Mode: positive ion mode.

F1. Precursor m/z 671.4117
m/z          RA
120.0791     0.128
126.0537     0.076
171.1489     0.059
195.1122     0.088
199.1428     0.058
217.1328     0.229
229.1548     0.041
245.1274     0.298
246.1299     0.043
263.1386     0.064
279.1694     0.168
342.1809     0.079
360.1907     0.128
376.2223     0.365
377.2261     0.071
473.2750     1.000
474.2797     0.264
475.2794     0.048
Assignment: [M+H]+ of C35H54N6O7; a weak lead is CC(C)CC(NC(=O)C(Cc1ccccc1)NC(=O)C1CCCN1C(=O)C1CCCN1C(=O)C(NC(=O)C(N)C(C)C)C(C)C)C(=O)O or something close to it. Class: Polypeptides. Confidence 0.58. RT 292 s.
Peak assignments: 120.0791: C8H10N+; 126.0537: C6H8NO2+; 171.1489: C9H19N2O+; 195.1122: C10H15N2O2+; 199.1428: C10H19N2O2+; 217.1328: C13H17N2O+; 229.1548: C11H21N2O3+; 245.1274: C14H17N2O2+; 263.1386: C14H19N2O3+; 279.1694: C15H23N2O3+; 360.1907: C19H26N3O4+; 473.2750: C25H37N4O5+
Candidates for C35H54N6O7 [M+H]+, with the chance of each: 0.58 CC(C)CC(NC(=O)C(Cc1ccccc1)NC(=O)C1CCCN1C(=O)C1CCCN1C(=O)C(NC(=O)C(N)C(C)C)C(C)C)C(=O)O; 0.05 CCC(C)C(NC(=O)C(Cc1ccccc1)NC(=O)C1CCCN1C(=O)C1CCCN1C(=O)C(NC(=O)C(N)C(C)C)C(C)C)C(=O)O (in silico); 0.37 none of these

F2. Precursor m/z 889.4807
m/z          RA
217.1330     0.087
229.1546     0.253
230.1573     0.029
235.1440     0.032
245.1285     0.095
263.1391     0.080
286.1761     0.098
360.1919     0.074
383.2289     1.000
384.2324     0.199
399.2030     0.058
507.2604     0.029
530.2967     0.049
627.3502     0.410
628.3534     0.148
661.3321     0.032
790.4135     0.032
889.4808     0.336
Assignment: [M+H]+ of C46H64N8O10; a weak lead is CCC(C)C(NC(=O)C1CCCN1C(=O)CNC(=O)C1CCCN1C(=O)C(Cc1ccccc1)NC(=O)C1CCCN1C(=O)C(Cc1ccc(O)cc1)NC(=O)C(N)C(C)C)C(=O)O or something close to it. Class: Carboxylic acids and derivatives. Confidence 0.51. RT 293 s.
Peak assignments: 217.1330: C13H17N2O+; 229.1546: C11H21N2O3+; 263.1391: C14H19N2O3+; 889.4808: precursor
Candidates for C46H64N8O10 [M+H]+, with the chance of each: 0.38 CCC(C)C(NC(=O)C1CCCN1C(=O)CNC(=O)C1CCCN1C(=O)C(Cc1ccccc1)NC(=O)C1CCCN1C(=O)C(Cc1ccc(O)cc1)NC(=O)C(N)C(C)C)C(=O)O; 0.62 none of these

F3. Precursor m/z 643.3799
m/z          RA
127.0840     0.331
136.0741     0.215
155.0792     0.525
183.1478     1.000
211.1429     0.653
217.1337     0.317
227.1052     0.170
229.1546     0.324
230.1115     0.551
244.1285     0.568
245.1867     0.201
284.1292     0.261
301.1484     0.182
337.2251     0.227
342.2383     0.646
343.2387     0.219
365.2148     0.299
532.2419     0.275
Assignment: Ion C33H51N6O7+, likely [M+H]+ of C33H50N6O7; structure open. Class: Polypeptides. Confidence 0.79. RT 302 s.
Peak assignments: 136.0741: C8H10NO+; 183.1478: C10H19N2O+; 211.1429: C11H19N2O2+; 217.1337: C13H17N2O+; 227.1052: C15H15O2+; 229.1546: C11H21N2O3+; 230.1115: C9H16N3O4+; 244.1285: C10H18N3O4+; 301.1484: C12H21N4O5+; 337.2251: C22H29N2O+
Candidates for C33H50N6O7 [M+H]+, with the chance of each: 0.09 CCC(C)C(NC(=O)C(NC(=O)C1CCCN1C(=O)C(Cc1ccccc1)NC(=O)C1CCCN1C(=O)CN)C(C)CC)C(=O)O; 0.03 CCC(C)C(NC(=O)C1CCCN1C(=O)C(Cc1ccccc1)NC(=O)C1CCCN1C(=O)CN)C(=O)NC(CC(C)C)C(=O)O; 0.88 none of these

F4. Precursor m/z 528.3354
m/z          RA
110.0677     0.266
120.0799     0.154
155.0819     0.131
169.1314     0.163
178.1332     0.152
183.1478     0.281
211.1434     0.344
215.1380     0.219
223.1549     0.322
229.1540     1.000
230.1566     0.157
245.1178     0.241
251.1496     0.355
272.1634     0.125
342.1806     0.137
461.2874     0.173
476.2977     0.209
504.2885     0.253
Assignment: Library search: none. Formula: undetermined. RT 311 s.

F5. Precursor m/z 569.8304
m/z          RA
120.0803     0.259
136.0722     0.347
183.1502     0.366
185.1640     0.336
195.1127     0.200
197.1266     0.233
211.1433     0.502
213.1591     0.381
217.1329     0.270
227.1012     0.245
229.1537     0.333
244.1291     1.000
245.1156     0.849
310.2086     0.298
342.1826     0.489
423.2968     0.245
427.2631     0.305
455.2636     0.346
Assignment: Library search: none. Formula: undetermined. Small ions: 120.0803 C8H10N+. Possible markers: 120.0803 (phenylalanine immonium). RT 312 s.

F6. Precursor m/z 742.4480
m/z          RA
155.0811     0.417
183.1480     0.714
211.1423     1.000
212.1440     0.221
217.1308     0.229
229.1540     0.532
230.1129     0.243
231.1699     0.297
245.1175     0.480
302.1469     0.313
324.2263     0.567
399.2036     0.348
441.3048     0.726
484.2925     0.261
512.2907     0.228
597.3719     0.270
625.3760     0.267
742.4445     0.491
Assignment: [M+H]+ of C38H59N7O8; a weak lead is CCC(C)C(NC(=O)C(NC(=O)C1CCCN1C(=O)C(Cc1ccccc1)NC(=O)C1CCCN1C(=O)CN)C(C)CC)C(=O)NC(C(=O)O)C(C)C or something close to it. Class: Polypeptides. Confidence 0.52. RT 314 s.
Peak assignments: 155.0811: C7H11N2O2+; 183.1480: C10H19N2O+; 211.1423: C11H19N2O2+; 229.1540: C11H21N2O3+; 231.1699: C11H23N2O3+; 324.2263: C17H30N3O3+; 484.2925: C26H38N5O4+; 512.2907: C25H42N3O8+; 742.4445: precursor
Candidates for C38H59N7O8 [M+H]+, with the chance of each: 0.23 CCC(C)C(NC(=O)C(NC(=O)C1CCCN1C(=O)C(Cc1ccccc1)NC(=O)C1CCCN1C(=O)CN)C(C)CC)C(=O)NC(C(=O)O)C(C)C; 0.16 CCC(C)C(NC(=O)C1CCCN1C(=O)C(Cc1ccccc1)NC(=O)C1CCCN1C(=O)CN)C(=O)NC(CC(C)C)C(=O)NC(C(=O)O)C(C)C; 0.61 none of these

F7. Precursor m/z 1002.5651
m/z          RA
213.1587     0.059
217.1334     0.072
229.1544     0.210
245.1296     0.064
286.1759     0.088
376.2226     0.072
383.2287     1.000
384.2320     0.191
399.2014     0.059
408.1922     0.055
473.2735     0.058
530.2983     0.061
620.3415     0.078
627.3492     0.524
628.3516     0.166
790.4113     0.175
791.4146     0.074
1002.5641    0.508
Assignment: Ion C52H76N9O11+, likely [M+H]+ of C52H75N9O11; structure open. Confidence 0.88. RT 316 s.
Peak assignments: 213.1587: C11H21N2O2+; 217.1334: C13H17N2O+; 229.1544: C11H21N2O3+; 1002.5641: precursor

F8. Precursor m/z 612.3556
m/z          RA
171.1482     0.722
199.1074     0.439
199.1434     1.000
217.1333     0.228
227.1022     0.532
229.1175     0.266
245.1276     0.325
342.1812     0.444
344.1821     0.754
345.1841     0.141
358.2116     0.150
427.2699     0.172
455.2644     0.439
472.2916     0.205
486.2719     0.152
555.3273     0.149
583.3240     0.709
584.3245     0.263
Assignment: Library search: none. Formula: undetermined. RT 316 s.

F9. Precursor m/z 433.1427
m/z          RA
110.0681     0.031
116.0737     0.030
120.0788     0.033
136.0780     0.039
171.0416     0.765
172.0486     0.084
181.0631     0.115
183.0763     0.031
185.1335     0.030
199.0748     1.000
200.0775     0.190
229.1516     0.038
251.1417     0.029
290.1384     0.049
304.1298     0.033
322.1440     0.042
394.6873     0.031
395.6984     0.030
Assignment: Tentatively CCOc1ccc2ccccc2c1C(=O)NC(C(=O)O)C1NC(C(=O)O)C(C)(C)S1 (C21H24N2O6S, [M+H]+). Confidence 0.67. RT 319 s.
Peak assignments: 171.0416: C3H11N2O4S+; 290.1384: C16H20NO4+
Candidates for C21H24N2O6S [M+H]+, with the chance of each: 0.67 CCOc1ccc2ccccc2c1C(=O)NC(C(=O)O)C1NC(C(=O)O)C(C)(C)S1; 0.33 none of these

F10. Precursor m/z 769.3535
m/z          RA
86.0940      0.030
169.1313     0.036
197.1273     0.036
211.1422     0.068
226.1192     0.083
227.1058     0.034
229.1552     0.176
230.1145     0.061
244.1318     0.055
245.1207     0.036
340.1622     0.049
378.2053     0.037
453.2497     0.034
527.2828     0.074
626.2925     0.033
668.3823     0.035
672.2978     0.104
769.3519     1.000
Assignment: Ion C39H50N6NaO9+, likely [M+Na]+ of C39H50N6O9; structure open. Class: Polypeptides. Another ion of the same compound would help confirm this. Confidence 0.89. RT 319 s.
Peak assignments: 197.1273: C10H17N2O2+; 227.1058: C15H15O2+; 244.1318: C15H18NO2+; 769.3519: precursor

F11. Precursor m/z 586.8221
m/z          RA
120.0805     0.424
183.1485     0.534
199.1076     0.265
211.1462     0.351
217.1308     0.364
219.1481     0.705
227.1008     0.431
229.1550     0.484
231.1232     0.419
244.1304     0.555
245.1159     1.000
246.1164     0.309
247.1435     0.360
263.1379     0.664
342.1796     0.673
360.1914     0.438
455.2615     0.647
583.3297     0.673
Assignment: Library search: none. Formula: undetermined. Small ions: 120.0805 C8H10N+. Possible markers: 120.0805 (phenylalanine immonium). RT 322 s.

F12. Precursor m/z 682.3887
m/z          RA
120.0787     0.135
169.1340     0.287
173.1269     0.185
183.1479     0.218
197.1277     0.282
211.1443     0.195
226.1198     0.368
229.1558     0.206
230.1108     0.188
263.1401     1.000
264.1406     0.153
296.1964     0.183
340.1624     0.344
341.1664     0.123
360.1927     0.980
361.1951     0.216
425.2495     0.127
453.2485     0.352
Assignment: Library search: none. Formula: undetermined. Small ions: 169.1340 C9H17N2O+. RT 330 s.

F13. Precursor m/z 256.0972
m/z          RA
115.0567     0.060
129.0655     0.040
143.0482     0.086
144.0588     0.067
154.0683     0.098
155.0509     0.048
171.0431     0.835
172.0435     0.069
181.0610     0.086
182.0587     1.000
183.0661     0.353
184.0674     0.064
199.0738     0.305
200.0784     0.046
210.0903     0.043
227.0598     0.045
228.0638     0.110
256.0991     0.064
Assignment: Ion C15H14NO3+, likely [M+H]+ of C15H13NO3; structure open. Confidence 0.73. RT 367 s.
Peak assignments: 143.0482: C10H7O+; 171.0431: C11H7O2+ (C4H7NO lost); 182.0587: C12H8NO+ (C3H6O2 lost); 199.0738: C13H11O2+ (C2H3NO lost); 210.0903: C14H12NO+ (CH2O2 lost); 228.0638: C13H10NO3+ (C2H4 lost)

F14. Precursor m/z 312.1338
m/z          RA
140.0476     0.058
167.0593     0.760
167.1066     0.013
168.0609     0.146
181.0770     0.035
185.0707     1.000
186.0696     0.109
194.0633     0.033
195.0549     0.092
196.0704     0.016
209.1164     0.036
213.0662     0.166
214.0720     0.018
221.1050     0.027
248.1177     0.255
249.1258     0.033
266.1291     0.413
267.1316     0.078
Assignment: Tentatively CC(C)C(NC(=O)c1cc2c(cn1)[nH]c1ccccc12)C(=O)O (C17H17N3O3, [M+H]+). Confidence 0.58. RT 368 s.
Peak assignments: 140.0476: C10H6N+; 167.0593: C11H7N2+; 185.0707: C11H9N2O+; 195.0549: C12H7N2O+; 213.0662: C12H9N2O2+ (C5H9NO lost); 248.1177: C16H14N3+ (CH2O2 + H2O lost); 266.1291: C16H16N3O+ (CH2O2 lost)
Candidates for C17H17N3O3 [M+H]+, with the chance of each: 0.58 CC(C)C(NC(=O)c1cc2c(cn1)[nH]c1ccccc12)C(=O)O; 0.05 CC(C)C(NC(=O)c1nccc2c1[nH]c1ccccc12)C(=O)O (in silico); 0.37 none of these

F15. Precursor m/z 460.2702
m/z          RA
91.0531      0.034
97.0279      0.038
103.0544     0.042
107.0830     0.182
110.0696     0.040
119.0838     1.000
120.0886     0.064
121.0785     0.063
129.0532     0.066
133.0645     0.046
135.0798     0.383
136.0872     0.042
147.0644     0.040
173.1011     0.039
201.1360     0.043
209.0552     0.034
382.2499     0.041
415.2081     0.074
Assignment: Ion formula C26H38NO6+; adduct and structure open. A better scan would help confirm this. Confidence 0.95. RT 369 s.
Peak assignments: 103.0544: C8H7+; 119.0838: C9H11+; 129.0532: C6H9O3+; 133.0645: C9H9O+; 135.0798: C9H11O+; 415.2081: C24H31O6+ (C2H7N lost)

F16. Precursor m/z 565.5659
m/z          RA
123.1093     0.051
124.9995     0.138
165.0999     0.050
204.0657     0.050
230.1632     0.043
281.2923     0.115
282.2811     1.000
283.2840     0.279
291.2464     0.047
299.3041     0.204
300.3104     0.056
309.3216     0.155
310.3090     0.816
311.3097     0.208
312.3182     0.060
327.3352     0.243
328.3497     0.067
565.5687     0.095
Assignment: Ion formula C36H73N2O2+; adduct and structure open. A better scan would help confirm this. RT 383 s.

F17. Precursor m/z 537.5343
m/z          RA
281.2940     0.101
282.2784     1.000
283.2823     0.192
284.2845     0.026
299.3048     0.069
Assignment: [M+H]+ of C34H68N2O2; a weak lead is N-[2-(hexadecanoylamino)ethyl]hexadecanamide, CCCCCCCCCCCCCCCC(=O)NCCNC(=O)CCCCCCCCCCCCCCC or something close to it. Class: Fatty Acyls. Confidence 0.68. RT 387 s.
Peak assignments: 281.2940: C18H37N2+; 282.2784: C18H36NO+; 299.3048: C18H39N2O+
Candidates for C34H68N2O2 [M+H]+, with the chance of each: 0.68 N-[2-(hexadecanoylamino)ethyl]hexadecanamide, CCCCCCCCCCCCCCCC(=O)NCCNC(=O)CCCCCCCCCCCCCCC; 0.32 none of these

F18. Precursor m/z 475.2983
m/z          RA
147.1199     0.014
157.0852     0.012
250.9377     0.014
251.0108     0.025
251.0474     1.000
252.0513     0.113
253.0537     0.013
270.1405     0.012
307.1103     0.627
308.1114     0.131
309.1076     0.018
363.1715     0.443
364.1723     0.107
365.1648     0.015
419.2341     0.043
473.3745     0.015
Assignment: Ion C28H44O4P+, likely [M+H]+ of C28H43O4P; structure open. RT 404 s.

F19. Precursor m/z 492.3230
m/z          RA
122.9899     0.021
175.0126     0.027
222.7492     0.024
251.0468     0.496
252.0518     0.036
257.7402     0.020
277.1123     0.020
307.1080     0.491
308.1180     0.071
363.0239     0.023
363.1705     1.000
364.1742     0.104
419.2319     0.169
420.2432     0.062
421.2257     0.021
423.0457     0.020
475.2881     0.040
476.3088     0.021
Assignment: Tentatively bis(2,4-ditert-butylphenyl) hydrogen phosphate, CC(C)(C)c1ccc(OP(=O)(O)Oc2ccc(C(C)(C)C)cc2C(C)(C)C)c(C(C)(C)C)c1 (C28H43O4P, [M+NH4]+). Class: Organic phosphoric acids and derivatives. Confidence 0.63. RT 404 s.
Peak assignments: 307.1080: C16H20O4P+; 363.1705: C20H28O4P+; 419.2319: C24H36O4P+ (C4H11N lost)
Candidates for C28H43O4P [M+NH4]+, with the chance of each: 0.63 bis(2,4-ditert-butylphenyl) hydrogen phosphate, CC(C)(C)c1ccc(OP(=O)(O)Oc2ccc(C(C)(C)C)cc2C(C)(C)C)c(C(C)(C)C)c1; 0.04 bis(2,6-ditert-butylphenyl) hydrogen phosphate, CC(C)(C)c1cccc(C(C)(C)C)c1OP(=O)(O)Oc1c(C(C)(C)C)cccc1C(C)(C)C; 0.03 bis(3,5-ditert-butylphenyl) hydrogen phosphate, CC(C)(C)c1cc(OP(=O)(O)Oc2cc(C(C)(C)C)cc(C(C)(C)C)c2)cc(C(C)(C)C)c1; 0.30 none of these

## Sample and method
Source: Staphylococcus aureus
Mass spectrometer: impact
Medium: CA-MHB
Time: 1.50 h
Method: positive polarity, MS2
Strain: D592
Dataset: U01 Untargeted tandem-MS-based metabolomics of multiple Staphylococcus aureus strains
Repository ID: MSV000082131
